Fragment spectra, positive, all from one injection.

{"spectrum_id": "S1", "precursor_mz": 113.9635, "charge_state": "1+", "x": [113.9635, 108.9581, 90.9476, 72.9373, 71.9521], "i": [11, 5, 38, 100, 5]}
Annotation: Reads as inorganic or metal-containing ion. Observed at 3.4 min.

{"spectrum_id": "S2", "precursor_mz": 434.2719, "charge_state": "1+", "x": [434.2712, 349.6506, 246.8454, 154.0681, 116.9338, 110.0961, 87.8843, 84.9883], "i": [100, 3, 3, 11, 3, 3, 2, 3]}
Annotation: Formula candidates: C25H40NO3S+, score 0.09. Small ions: 110.0961 C7H12N+. Observed at 3.4 min.

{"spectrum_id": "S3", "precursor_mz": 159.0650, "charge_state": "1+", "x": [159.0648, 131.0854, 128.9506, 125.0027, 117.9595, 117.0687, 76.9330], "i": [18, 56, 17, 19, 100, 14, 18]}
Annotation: Ion formula probably C7H11O4+. This scan alone may not settle the call. Observed at 3.4 min.

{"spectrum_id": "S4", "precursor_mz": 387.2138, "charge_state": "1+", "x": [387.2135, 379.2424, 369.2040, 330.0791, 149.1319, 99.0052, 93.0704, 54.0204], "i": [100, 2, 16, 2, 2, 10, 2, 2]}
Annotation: Ion C21H32NaO5+, likely [M+Na]+ of C21H32O5; structure open. Observed at 3.5 min.
Fragment ions: 93.0704 = C7H9+ | 99.0052 = C2H4NaO3+ | 149.1319 = C11H17+ | 369.2040 = C21H30NaO4+ | 387.2135 = C21H32NaO5+ precursor
Possible structures for C21H32O5 [M+Na]+ (probability): Tetrahydrocortisone, CC12CCC(O)CC1CCC1C2C(=O)CC2(C)C1CCC2(O)C(=O)CO, p=0.26 | none of these, p=0.74

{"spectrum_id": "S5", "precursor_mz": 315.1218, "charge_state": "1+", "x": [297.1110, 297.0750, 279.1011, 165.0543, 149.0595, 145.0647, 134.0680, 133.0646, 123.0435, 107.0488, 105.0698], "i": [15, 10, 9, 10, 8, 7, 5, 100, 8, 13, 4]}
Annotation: [M+H]+ of C18H18O5; a weak lead is 6-Hydroxyenterolactone, O=C1OCC(Cc2cccc(O)c2)C1Cc1cc(O)ccc1O or something close to it. Class: Furanoid lignans. Observed at 3.6 min.
Fragment ions: 105.0698 = C8H9+ | 107.0488 = C7H7O+ | 123.0435 = C7H7O2+ | 133.0646 = C9H9O+ | 145.0647 = C10H9O+ | 149.0595 = C9H9O2+ | 165.0543 = C9H9O3+ | 279.1011 = C18H15O3+ | 297.1110 = C18H17O4+
Possible structures for C18H18O5 [M+H]+ (probability): 5-Hydroxyenterolactone, O=C1OCC(Cc2cccc(O)c2)C1Cc1cc(O)cc(O)c1, p=0.26 | 4'-Hydroxyenterolactone, O=C1OCC(Cc2ccc(O)c(O)c2)C1Cc1cccc(O)c1, p=0.10 | 4-Hydroxyenterolactone, O=C1OCC(Cc2cccc(O)c2)C1Cc1ccc(O)c(O)c1, p=0.08 | 6'-Hydroxyenterolactone, O=C1OCC(Cc2cc(O)ccc2O)C1Cc1cccc(O)c1, p=0.04 | 6-Hydroxyenterolactone, O=C1OCC(Cc2cccc(O)c2)C1Cc1cc(O)ccc1O, p=0.04 | none of these, p=0.48

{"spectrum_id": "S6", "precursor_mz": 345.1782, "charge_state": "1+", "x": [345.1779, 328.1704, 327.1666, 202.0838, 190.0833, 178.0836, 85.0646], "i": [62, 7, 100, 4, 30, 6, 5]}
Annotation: Ion formula probably C17H26N2NaO4+. Another ion of the same compound would help confirm this. Observed at 3.4 min.
Fragment ions: 85.0646 = C5H9O+ | 178.0836 = C8H13NNaO2+ | 190.0833 = C9H13NNaO2+ | 202.0838 = C10H13NNaO2+ | 327.1666 = C17H24N2NaO3+ | 345.1779 = C17H26N2NaO4+ precursor

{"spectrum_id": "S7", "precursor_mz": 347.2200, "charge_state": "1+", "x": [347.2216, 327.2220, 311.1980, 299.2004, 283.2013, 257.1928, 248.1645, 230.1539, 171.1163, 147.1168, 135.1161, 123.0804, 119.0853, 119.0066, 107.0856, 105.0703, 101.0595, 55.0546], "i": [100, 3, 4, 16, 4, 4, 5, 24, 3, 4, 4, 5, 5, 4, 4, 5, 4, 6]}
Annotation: Ion formula probably C21H31O4+. Observed at 3.5 min.
Fragment ions: 55.0546 = C4H7+ | 101.0595 = C5H9O2+ | 105.0703 = C8H9+ | 107.0856 = C8H11+ | 119.0853 = C9H11+ | 123.0804 = C8H11O+ | 135.1161 = C10H15+ | 147.1168 = C11H15+ | 171.1163 = C13H15+ | 299.2004 = C20H27O2+ | 347.2216 = C21H31O4+ precursor

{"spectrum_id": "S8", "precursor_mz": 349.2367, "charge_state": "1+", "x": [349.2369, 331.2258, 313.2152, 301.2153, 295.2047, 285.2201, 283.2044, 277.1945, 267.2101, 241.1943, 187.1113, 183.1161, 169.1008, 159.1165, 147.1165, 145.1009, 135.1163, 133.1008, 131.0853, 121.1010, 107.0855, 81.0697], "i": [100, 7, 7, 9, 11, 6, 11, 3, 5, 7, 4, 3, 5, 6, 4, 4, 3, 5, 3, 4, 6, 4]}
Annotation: [M+H]+ of C21H32O4; best candidate, uncertain: Alfadolone, CC12CC(=O)C3C(CCC4CC(O)CCC43C)C1CCC2C(=O)CO. Class: Steroids and steroid derivatives. Observed at 3.3 min.
Fragment ions: 81.0697 = C6H9+ | 107.0855 = C8H11+ | 121.1010 = C9H13+ | 131.0853 = C10H11+ | 133.1008 = C10H13+ | 135.1163 = C10H15+ | 145.1009 = C11H13+ | 147.1165 = C11H15+ | 159.1165 = C12H15+ | 169.1008 = C13H13+ | 183.1161 = C14H15+ | 187.1113 = C13H15O+ | 241.1943 = C18H25+ | 267.2101 = C20H27+ | 277.1945 = C21H25+ | 283.2044 = C20H27O+ | 285.2201 = C20H29O+ | 295.2047 = C21H27O+ | 301.2153 = C20H29O2+ | 313.2152 = C21H29O2+ | 331.2258 = C21H31O3+ | 349.2369 = C21H33O4+ precursor
Possible structures for C21H32O4 [M+H]+ (probability): Alfadolone, CC12CC(=O)C3C(CCC4CC(O)CCC43C)C1CCC2C(=O)CO, p=0.61 | CC(=O)C1(O)CCC2C3CCC4CC(O)CCC4(C)C3C(=O)CC21C, p=0.07 | CC12CCCCC1CCC1C2C2CC3(C(O)O2)C(C(=O)CO)CCC13, p=0.05 | CC12CCC(O)CC1CCC1C2C(=O)CC2(C)C1CCC(=O)C2(C)O, p=0.04 | none of these, p=0.23

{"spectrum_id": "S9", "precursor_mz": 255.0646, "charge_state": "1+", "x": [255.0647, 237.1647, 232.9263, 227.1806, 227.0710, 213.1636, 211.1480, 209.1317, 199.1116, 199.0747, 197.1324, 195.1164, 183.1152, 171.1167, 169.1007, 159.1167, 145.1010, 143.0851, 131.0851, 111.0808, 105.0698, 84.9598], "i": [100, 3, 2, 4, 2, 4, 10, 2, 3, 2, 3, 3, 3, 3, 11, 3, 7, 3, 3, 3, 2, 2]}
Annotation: Ion formula probably C15H11O4+. Observed at 3.7 min.

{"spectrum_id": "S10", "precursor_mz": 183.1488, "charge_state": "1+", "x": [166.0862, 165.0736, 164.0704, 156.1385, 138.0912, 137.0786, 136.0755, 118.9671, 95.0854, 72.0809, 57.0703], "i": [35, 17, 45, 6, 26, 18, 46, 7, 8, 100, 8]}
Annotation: Ion formula C10H19N2O+; adduct and structure open. Some main peaks are unassigned, so the spectrum may be mixed. Observed at 3.3 min.

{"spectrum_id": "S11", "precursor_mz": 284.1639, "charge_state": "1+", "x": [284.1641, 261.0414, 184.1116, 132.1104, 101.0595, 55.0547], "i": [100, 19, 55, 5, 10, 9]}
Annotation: Ion C18H22NO2+, likely [M]+ of C18H22NO2; structure open. Observed at 3.2 min.
Fragment ions: 55.0547 = C4H7+ | 101.0595 = C5H9O2+ | 184.1116 = C13H14N+ | 284.1641 = C18H22NO2+ precursor
Possible structures for C18H22NO2 [M]+ (probability): Cc1cc(-c2ccccc2)cc(C)[n+]1CCCCC(=O)O (in silico), p=0.15 | none of these, p=0.85

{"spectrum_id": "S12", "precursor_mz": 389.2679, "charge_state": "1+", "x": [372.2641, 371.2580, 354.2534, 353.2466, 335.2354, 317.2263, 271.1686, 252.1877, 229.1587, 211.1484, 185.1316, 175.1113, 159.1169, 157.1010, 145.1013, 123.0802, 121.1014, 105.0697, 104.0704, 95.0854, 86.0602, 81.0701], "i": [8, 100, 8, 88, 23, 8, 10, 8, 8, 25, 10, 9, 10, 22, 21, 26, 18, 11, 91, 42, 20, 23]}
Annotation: Ion formula probably C24H37O4+. Class: Steroids and steroid derivatives. Observed at 3.7 min.
Fragment ions: 81.0701 = C6H9+ | 95.0854 = C7H11+ | 105.0697 = C8H9+ | 121.1014 = C9H13+ | 123.0802 = C8H11O+ | 145.1013 = C11H13+ | 157.1010 = C12H13+ | 159.1169 = C12H15+ | 175.1113 = C12H15O+ | 185.1316 = C14H17+ | 211.1484 = C16H19+ | 229.1587 = C16H21O+ | 271.1686 = C18H23O2+ | 317.2263 = C24H29+ | 335.2354 = C24H31O+ | 353.2466 = C24H33O2+ | 371.2580 = C24H35O3+

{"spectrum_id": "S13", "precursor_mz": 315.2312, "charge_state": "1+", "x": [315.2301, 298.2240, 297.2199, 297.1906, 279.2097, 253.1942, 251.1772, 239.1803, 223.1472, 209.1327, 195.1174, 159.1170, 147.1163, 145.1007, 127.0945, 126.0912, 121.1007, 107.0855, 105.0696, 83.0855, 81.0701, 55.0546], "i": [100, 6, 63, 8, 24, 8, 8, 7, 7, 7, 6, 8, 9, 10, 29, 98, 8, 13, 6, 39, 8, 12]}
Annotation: Ion formula C21H31O2+; adduct and structure open. This scan alone may not settle the call. Observed at 3.3 min.
Fragment ions: 55.0546 = C4H7+ | 81.0701 = C6H9+ | 83.0855 = C6H11+ | 105.0696 = C8H9+ | 107.0855 = C8H11+ | 121.1007 = C9H13+ | 145.1007 = C11H13+ | 147.1163 = C11H15+ | 159.1170 = C12H15+ | 253.1942 = C19H25+ | 279.2097 = C21H27+ | 297.2199 = C21H29O+ | 315.2301 = C21H31O2+ precursor
Possible structures (probability): 5beta-pregn-11-ene-3,20-dione, CC(=O)C1CCC2C3CCC4CC(=O)CCC4(C)C3C=CC12C as [M+H]+, p=0.16 | CC12CCC(O)C=C1C=CC1C2CCC2(C)C1CCC21CCO1 as [M+H]+, p=0.06 | CC(O)C1CCC2C3=CC=C4CC(O)CC(O)C4(C)C3CCC21C as [M+H-H2O]+, p=0.04 | CC=C1C(=O)CC2C3CC=C4CC(O)CCC4(C)C3CCC12C as [M+H]+, p=0.03 | CC(=O)C1CCC2C3CC(O)C4CC(O)CCC4(C)C3=CCC12C as [M+H-H2O]+, p=0.03 | none of these, p=0.68

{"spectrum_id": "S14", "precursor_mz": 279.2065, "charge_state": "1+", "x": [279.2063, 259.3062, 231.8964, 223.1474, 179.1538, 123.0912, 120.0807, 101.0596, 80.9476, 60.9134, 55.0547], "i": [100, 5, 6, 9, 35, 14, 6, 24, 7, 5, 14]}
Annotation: Ion formula probably C16H27N2O2+. Observed at 3.3 min.
Fragment ions: 55.0547 = C4H7+ | 101.0596 = C5H9O2+ | 120.0807 = C8H10N+ | 123.0912 = C7H11N2+ | 179.1538 = C11H19N2+ | 279.2063 = C16H27N2O2+ precursor

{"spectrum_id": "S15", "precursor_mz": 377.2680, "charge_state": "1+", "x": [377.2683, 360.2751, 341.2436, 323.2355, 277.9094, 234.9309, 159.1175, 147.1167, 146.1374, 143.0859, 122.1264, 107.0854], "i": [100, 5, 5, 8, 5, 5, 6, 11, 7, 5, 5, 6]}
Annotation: Ion formula probably C23H37O4+. Class: Steroids and steroid derivatives. Observed at 3.5 min.
Fragment ions: 107.0854 = C8H11+ | 143.0859 = C11H11+ | 147.1167 = C11H15+ | 159.1175 = C12H15+ | 323.2355 = C23H31O+ | 377.2683 = C23H37O4+ precursor
Possible structures for C23H36O4 [M+H]+ (probability): CC12CCC(O)CC1CCC1C2CCC2(C)C(C3COC(=O)C3)CCC12O, p=0.17 | CC(CCC(=O)O)C1CCC2C3CCC4CC(O)CCC4(C)C3CC(=O)C12, p=0.10 | CC12CCC(O)CC1CCC1C2CCC2(C)C(O)(C3=CCOC3)CCC12O, p=0.08 | CC(CC(=O)O)C1CCC2C3C(=O)CC4CC(O)CCC4(C)C3CCC12C, p=0.08 | CC(CC(=O)O)C1CCC2C3C=CC4CC(O)CCC4(C)C3CC(O)C12C, p=0.07 | none of these, p=0.50

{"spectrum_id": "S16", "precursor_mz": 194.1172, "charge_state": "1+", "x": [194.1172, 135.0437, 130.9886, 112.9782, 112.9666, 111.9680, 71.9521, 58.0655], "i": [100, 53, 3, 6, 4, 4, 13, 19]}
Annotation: Ion C11H16NO2+, likely [M]+ of C11H16NO2; structure open. Observed at 3.4 min.
Fragment ions: 58.0655 = C3H8N+ | 135.0437 = C8H7O2+ | 194.1172 = C11H16NO2+ precursor
Possible structures for C11H16NO2 [M]+ (probability): (4-carboxyphenyl)methyl-trimethylazanium, C[N+](C)(C)Cc1ccc(C(=O)O)cc1, p=0.48 | (3-carboxyphenyl)methyl-trimethylazanium, C[N+](C)(C)Cc1cccc(C(=O)O)c1, p=0.03 | none of these, p=0.49

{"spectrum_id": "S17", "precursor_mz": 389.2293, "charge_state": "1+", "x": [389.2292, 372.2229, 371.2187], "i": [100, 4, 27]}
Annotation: [M+Na]+ of C21H34O5; best candidate, uncertain: Arbaprostil, CCCCCC(C)(O)C=CC1C(O)CC(=O)C1CC=CCCCC(=O)O. Class: Fatty Acyls. Observed at 3.4 min.
Fragment ions: 371.2187 = C21H32NaO4+ | 389.2292 = C21H34NaO5+ precursor
Possible structures for C21H34O5 [M+Na]+ (probability): Arbaprostil, CCCCCC(C)(O)C=CC1C(O)CC(=O)C1CC=CCCCC(=O)O, p=0.65 | Prostaglandin E2 methyl ester, CCCCCC(O)C=CC1C(O)CC(=O)C1CC=CCCCC(=O)OC, p=0.04 | CCCCCC(O)C=CC1C(CCCCCCC(=O)O)=C(C=O)CC1O, p=0.03 | none of these, p=0.28

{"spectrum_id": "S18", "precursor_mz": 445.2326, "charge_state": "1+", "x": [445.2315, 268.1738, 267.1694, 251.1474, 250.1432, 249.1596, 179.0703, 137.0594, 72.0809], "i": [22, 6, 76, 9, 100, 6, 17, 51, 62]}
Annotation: [M+H]+ of C24H32N2O6; best candidate, uncertain: JBIR-94, COc1cc(CCC(=O)NCCCCNC(=O)CCc2ccc(O)c(OC)c2)ccc1O. Class: Phenols. Observed at 3.4 min.
Fragment ions: 72.0809 = C4H10N+ | 137.0594 = C8H9O2+ | 179.0703 = C10H11O3+ | 249.1596 = C14H21N2O2+ | 250.1432 = C14H20NO3+ | 267.1694 = C14H23N2O3+ | 445.2315 = C24H33N2O6+ precursor
Possible structures for C24H32N2O6 [M+H]+ (probability): JBIR-94, COc1cc(CCC(=O)NCCCCNC(=O)CCc2ccc(O)c(OC)c2)ccc1O, p=0.70 | none of these, p=0.30

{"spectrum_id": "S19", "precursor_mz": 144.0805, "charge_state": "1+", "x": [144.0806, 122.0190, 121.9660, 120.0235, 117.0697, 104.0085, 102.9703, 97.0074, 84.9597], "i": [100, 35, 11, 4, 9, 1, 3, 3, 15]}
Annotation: Ion formula C10H10N+; adduct and structure open. May be an in-source fragment. Observed at 3.3 min.

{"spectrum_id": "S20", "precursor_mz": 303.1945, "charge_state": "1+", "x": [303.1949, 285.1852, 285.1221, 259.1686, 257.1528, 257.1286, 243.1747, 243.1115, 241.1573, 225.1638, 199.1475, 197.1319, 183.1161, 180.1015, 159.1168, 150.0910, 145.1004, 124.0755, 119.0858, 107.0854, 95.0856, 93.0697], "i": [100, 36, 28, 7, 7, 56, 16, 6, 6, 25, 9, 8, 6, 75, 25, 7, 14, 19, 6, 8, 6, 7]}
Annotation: Ion formula probably C19H27O3+. This scan alone may not settle the call. Observed at 3.6 min.

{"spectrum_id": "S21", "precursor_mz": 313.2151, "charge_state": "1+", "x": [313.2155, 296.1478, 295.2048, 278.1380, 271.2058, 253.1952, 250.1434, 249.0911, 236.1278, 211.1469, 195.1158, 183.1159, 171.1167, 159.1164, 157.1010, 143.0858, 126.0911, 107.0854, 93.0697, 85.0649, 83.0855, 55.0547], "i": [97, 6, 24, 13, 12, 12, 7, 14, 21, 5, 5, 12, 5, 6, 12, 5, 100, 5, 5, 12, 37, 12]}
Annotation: Ion formula C21H29O2+; adduct and structure open. Observed at 3.3 min.

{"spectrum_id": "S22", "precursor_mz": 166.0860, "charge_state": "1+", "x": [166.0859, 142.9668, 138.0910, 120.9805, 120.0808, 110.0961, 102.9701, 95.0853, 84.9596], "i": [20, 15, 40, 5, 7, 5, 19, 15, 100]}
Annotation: Ion formula C9H12NO2+; adduct and structure open. Some main peaks are unassigned, so the spectrum may be mixed. Observed at 3.3 min.

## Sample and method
Organism: Rattus
Mass spectrometer: Q Exactive
Preparation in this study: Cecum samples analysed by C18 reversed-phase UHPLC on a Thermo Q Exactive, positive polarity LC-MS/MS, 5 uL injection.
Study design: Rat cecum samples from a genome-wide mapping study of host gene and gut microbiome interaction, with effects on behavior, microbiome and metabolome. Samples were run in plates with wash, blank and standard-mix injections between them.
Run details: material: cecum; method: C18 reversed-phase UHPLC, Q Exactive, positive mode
Title: SEED - Rat Cecum
Tags: SEED, CMI, rat, cecum
